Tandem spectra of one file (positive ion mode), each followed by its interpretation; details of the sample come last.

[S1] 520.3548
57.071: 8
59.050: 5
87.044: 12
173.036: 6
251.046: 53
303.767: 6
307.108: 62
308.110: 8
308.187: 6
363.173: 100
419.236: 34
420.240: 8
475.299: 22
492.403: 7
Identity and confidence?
Neutral losses: C2H7N to 475.299. [M+NH4]+ of C30H47O4P; best candidate, uncertain: bis(2,4-ditert-butylphenyl) ethyl phosphate, CCOP(=O)(Oc1ccc(C(C)(C)C)cc1C(C)(C)C)Oc1ccc(C(C)(C)C)cc1C(C)(C)C. Estimated probability 0.64. Retention 401 s.
Ranked candidates for C30H47O4P [M+NH4]+: bis(2,4-ditert-butylphenyl) ethyl phosphate, CCOP(=O)(Oc1ccc(C(C)(C)C)cc1C(C)(C)C)Oc1ccc(C(C)(C)C)cc1C(C)(C)C: 64%; none of these: 36%

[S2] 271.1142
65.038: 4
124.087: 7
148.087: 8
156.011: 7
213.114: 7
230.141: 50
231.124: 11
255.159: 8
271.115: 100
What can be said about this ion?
Best ion formula, uncertain: C11H20NaO6+. This ion alone may not settle the call. Retention 400 s.

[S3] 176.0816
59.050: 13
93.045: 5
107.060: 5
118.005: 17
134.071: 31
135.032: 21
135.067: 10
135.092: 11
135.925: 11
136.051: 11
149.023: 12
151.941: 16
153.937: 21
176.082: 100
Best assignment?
Neutral losses: C2H2O to 134.071. Composition C9H10N3O+; not identified further. Retention 393 s.

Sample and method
Acquired on: Q Exactive
Material: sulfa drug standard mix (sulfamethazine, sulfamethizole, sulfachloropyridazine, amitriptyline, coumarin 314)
Run type: standard
Project: ONR RatStudy
MassIVE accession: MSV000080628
